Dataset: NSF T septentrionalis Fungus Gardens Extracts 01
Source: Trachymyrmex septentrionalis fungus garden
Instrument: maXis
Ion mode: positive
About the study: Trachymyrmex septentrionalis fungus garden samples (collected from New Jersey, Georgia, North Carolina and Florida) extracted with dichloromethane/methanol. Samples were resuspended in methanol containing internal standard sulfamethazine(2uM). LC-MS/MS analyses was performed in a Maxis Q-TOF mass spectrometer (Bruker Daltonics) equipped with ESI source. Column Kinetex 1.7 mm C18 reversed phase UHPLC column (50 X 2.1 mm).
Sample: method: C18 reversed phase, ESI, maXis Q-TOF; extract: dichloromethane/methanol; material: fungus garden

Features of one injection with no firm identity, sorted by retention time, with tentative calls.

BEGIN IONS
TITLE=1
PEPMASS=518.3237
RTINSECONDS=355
515.276 4
460.256 5
345.037 3
335.269 3
323.085 3
185.076 16
184.073 100 C5H15NO4P+
END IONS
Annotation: Tentatively the lipid LPC 18:3 (C26H48NO7P, [M+H]+).

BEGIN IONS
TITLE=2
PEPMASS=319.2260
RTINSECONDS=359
302.215 8
300.289 9
282.291 11
282.268 15
273.218 14
265.251 10
264.270 8
262.189 9
261.185 100 C17H25O2+ loss of C3H6O
259.201 12
245.156 9
240.261 10
234.194 8
233.198 13
233.148 9
222.137 8
207.179 9
186.106 10
END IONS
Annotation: Ion formula probably C20H31O3+.
Chance of each structure for C20H30O3 [M+H]+: Oxymesterone, CC12CCC(=O)C(O)=C1CCC1C2CCC2(C)C1CCC2(C)O, p=18%; CC1(C)OCC2(C)C(CCC3(C)C4=CC(=O)CCC4CCC32)O1, p=5%; other, p=77%

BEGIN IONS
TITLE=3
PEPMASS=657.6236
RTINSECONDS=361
655.311 46
628.319 15
627.321 24
613.840 4
597.310 6
597.271 12
596.279 14
586.326 3
476.243 4
455.664 4
387.197 3
338.185 3
329.314 25 C19H41N2O2+
269.267 12
268.263 100 C17H34NO+
256.042 3
243.918 4
END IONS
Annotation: Ion formula probably C38H81N4O4+. This ion alone may not settle the call.

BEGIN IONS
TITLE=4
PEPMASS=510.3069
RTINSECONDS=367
508.326 11
507.313 15
476.260 13
472.367 9
471.259 9
433.941 11
395.214 10
296.147 19 C13H20N4O4+•
295.143 27 C18H19N2O2+
273.194 21
268.144 16 C16H18N3O+
267.149 86 C17H19N2O+
248.143 16 C18H18N+
247.147 80
221.039 11
219.149 100 C13H19N2O+
199.148 12 C15H19+
184.071 8 C7H10N3O3+
END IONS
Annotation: Ion formula probably C28H40N5O4+.

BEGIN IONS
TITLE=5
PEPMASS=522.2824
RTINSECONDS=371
502.322 4
476.237 4
442.198 4 C21H33NO7P+ loss of C3H12O2
352.282 5
351.267 5
350.270 17 C21H36NO3+ loss of C3H9O6P
338.276 18
337.273 100 C21H37O3+ loss of C3H8NO6P
333.162 6
326.264 3
304.257 6
275.007 4
264.235 6
263.233 10
246.228 4
210.854 4
189.164 4
184.071 9
END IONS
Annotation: Tentatively the lipid LPS 18:2 (C24H44NO9P, [M+H]+).

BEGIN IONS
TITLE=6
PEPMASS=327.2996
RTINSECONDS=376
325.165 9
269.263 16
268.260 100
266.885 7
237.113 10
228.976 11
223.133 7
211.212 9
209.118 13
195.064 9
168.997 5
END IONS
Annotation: Ion formula probably C19H39N2O2+. This scan alone may not settle the call. Much of the strong signal is not assigned to this ion.

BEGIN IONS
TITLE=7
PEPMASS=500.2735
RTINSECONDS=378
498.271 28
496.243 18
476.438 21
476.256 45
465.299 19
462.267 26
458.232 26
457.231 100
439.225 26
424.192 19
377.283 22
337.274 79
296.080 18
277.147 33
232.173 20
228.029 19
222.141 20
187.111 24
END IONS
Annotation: Ion formula probably C23H44NNaO7P+. This scan alone may not settle the call.

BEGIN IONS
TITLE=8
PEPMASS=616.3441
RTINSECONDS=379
533.305 4
532.302 10 C26H47NO8P+ loss of CH8O4
514.292 14 C26H45NO7P+ loss of CH10O5
315.279 4
314.278 16
313.274 100 C19H37O3+
294.071 7
242.116 4
220.028 4
206.103 4
189.094 4
188.090 21
END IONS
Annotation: Ion formula probably C27H55NO12P+.
Chance of each structure for C27H54NO12P [M+H]+: CCCCCCCCCCCCCCCC(=O)OCC(O)COP(=O)(O)OCCNCC1(O)OCC(O)C(O)C1O, p=13%; CCCCCCCCCCCCCCCC(=O)OC(CO)COP(=O)(O)OCCNCC1(O)OCC(O)C(O)C1O, p=6%; other, p=81%

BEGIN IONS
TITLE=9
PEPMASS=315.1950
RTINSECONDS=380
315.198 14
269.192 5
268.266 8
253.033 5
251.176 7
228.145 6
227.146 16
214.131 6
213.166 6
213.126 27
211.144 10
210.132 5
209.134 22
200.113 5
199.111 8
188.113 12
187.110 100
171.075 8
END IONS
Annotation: The ion is C20H27O3+. This scan alone may not settle the call.

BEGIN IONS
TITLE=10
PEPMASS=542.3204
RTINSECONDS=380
526.292 4
526.266 4
502.324 5
484.254 22
483.247 100 C23H41NaO7P+ loss of C3H9N
474.202 5
473.493 4
415.731 4
394.068 4
392.780 4
357.174 4
349.180 5
338.283 8
337.273 16 C21H37O3+
337.199 5
319.184 5
273.114 5
184.084 6
END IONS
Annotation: Likely formula C26H50NO7P ([M+Na]+, ion C26H50NNaO7P+).

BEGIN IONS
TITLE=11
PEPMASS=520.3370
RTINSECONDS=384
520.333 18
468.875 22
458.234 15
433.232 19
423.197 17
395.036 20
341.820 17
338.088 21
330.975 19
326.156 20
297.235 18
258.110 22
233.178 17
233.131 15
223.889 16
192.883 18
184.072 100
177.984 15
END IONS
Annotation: The ion is C26H51NO7P+. This scan alone may not settle the call. Much of the strong signal is not assigned to this ion.

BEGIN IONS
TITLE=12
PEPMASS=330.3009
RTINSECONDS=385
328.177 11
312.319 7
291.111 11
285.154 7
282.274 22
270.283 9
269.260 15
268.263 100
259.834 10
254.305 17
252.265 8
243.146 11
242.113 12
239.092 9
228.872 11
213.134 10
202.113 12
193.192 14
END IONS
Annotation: Ion formula probably C19H40NO3+. This scan alone may not settle the call. Much of the strong signal is not assigned to this ion.

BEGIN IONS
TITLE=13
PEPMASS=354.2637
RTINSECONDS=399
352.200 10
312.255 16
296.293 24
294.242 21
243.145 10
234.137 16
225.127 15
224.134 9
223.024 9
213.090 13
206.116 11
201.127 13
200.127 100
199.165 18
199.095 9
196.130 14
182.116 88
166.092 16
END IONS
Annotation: Ion formula probably C20H36NO4+.

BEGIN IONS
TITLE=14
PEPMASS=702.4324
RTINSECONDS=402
700.432 13
700.315 9
675.820 9
669.345 11
665.358 9
662.835 9
652.483 10
622.371 12 C30H57NO10P+ loss of C6H8
603.529 10
559.349 9
545.303 9
523.360 9 C30H51O7+ loss of C6H14NO3P
520.370 16
506.264 9
319.220 11
319.200 9
299.244 9
184.073 100 C5H15NO4P+
END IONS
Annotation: Tentatively the lipid PS 30:3 (C36H64NO10P, [M+H]+).

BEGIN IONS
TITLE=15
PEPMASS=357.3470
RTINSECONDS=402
355.140 9
342.002 4
340.236 4
340.133 5
339.224 15
337.198 6
331.217 6
327.141 7
313.129 5
298.301 19
297.295 15
296.293 100 C19H38NO+ loss of C2H7NO
292.145 6
244.922 7
240.269 11 C16H34N+ loss of C5H11NO2
225.067 12
217.091 6
183.122 9
END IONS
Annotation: Likely formula C21H44N2O2 ([M+H]+, ion C21H45N2O2+). This scan alone may not settle the call.
Chance of each structure for C21H44N2O2 [M+H]+: 3-(hexadecanoylamino)-N,N-dimethylpropan-1-amine oxide, CCCCCCCCCCCCCCCC(=O)NCCC[N+](C)(C)[O-], p=10%; N-[3-(2-hydroxyethylamino)propyl]hexadecanamide, CCCCCCCCCCCCCCCC(=O)NCCCNCCO, p=6%; N-[2-(2-hydroxyethylamino)ethyl]heptadecanamide, CCCCCCCCCCCCCCCCC(=O)NCCNCCO, p=5%; other, p=79%

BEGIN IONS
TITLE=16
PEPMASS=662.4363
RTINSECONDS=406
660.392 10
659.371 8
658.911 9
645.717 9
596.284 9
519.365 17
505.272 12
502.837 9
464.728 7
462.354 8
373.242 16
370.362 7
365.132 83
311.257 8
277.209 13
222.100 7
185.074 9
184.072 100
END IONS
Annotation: Ion formula probably C34H65NO9P+. This scan alone may not settle the call.

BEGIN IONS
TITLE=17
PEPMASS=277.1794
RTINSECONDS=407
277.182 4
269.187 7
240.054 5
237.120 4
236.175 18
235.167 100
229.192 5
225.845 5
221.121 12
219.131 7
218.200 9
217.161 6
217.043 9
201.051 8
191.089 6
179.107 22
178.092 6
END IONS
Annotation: The ion is C17H25O3+. This scan alone may not settle the call.

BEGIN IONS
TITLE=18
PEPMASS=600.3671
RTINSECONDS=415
600.365 100 C38H50NO5+ precursor
583.366 32 C38H49NO4+•
582.600 9
582.357 76 C38H48NO4+ loss of H2O
565.350 28
564.349 43 C38H46NO3+ loss of 2 H2O
543.259 8
525.303 9
524.309 19
521.266 8
512.317 17 C34H42NO3+ loss of C4H8O2
506.309 30
495.307 20
494.297 21
472.250 9 C30H34NO4+ loss of C8H16O
342.186 8 C24H24NO+
329.069 9 C20H11NO4+•
239.126 10
END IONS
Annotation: Ion formula probably C38H50NO5+.

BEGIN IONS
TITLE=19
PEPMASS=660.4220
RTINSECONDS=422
657.407 7
645.438 6
629.368 7
601.270 8
544.189 12
518.273 7
516.158 7
398.201 6
383.164 6
380.244 21 C21H34NO5+
371.190 8
367.193 6
353.171 7 C15H30O7P+
305.153 8 C21H21O2+
279.133 7
227.212 6
185.072 12
184.072 100 C9H12O4+•
END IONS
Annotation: Likely the lipid PS O-28:3 (C34H62NO9P, [M+H]+).

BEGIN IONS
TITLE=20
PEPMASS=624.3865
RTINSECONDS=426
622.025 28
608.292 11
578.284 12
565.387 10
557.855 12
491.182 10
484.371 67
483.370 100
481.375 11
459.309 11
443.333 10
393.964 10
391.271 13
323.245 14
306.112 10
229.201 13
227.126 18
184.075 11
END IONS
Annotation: Ion formula probably C30H59NO10P+.

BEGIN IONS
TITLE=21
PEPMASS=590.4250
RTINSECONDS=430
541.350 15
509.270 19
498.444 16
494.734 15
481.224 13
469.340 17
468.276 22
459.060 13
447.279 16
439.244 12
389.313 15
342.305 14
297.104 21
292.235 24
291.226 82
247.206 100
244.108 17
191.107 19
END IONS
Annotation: Ion formula probably C31H60NO9+.

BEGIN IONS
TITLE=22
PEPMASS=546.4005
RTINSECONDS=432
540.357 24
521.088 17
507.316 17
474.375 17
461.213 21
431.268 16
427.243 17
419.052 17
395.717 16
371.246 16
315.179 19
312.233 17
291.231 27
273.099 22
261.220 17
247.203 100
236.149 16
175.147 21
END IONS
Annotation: Ion formula probably C29H56NO8+. Much of the strong signal is not assigned to this ion.

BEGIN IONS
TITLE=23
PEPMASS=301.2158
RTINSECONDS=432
255.209 47 C19H27+ loss of CH2O2
240.234 7
223.141 8
215.183 5
214.165 10
213.162 20
211.147 5 C16H19+ loss of C4H10O2
199.146 20
195.118 6
193.098 8
187.156 6
186.133 9
185.131 100 C14H17+ loss of C6H12O2
182.109 6
181.101 9
174.139 8
173.133 46 C13H17+ loss of C7H12O2
173.106 6
END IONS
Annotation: The ion is C20H29O2+. This scan alone may not settle the call.
Chance of each structure for C20H28O2 [M+H]+: dehydroabietic acid, CC(C)c1ccc2c(c1)CCC1C(C)(C(=O)O)CCCC21C, p=9%; CC(C)c1ccc2c(c1)CCC1C(C)(OC=O)CCCC21C, p=5%; C=C1CC2C1CC=C1C2CCC2C(C)(C(=O)O)CCCC12C, p=3%; other, p=83%

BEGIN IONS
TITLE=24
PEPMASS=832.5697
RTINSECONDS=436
832.577 13
830.572 3
814.566 8
807.994 5
797.552 4
796.563 6
744.521 3
714.466 8
575.496 12
573.373 3
526.415 4
467.319 12
371.219 3
185.076 13
184.072 100 C5H15NO4P+
END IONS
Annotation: Likely formula C44H82NO11P ([M+H]+, ion C44H83NO11P+). Likely class: Glycerophospholipids.
Chance of each structure for C44H82NO11P [M+H]+: p-isopgf2-pc, CCCCCCCCCCCCCCCC(=O)OCC(COP(=O)([O-])OCC[N+](C)(C)C)OC(=O)CCCC=CCC1C(O)CC(O)C1C=CC(O)CCCCC, p=18%; other, p=82%

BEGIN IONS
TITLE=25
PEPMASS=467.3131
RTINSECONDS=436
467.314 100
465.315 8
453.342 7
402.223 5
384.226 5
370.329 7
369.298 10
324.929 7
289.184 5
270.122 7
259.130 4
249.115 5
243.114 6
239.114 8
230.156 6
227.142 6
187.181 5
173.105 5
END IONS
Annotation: Ion formula probably C30H43O4+. This scan alone may not settle the call.
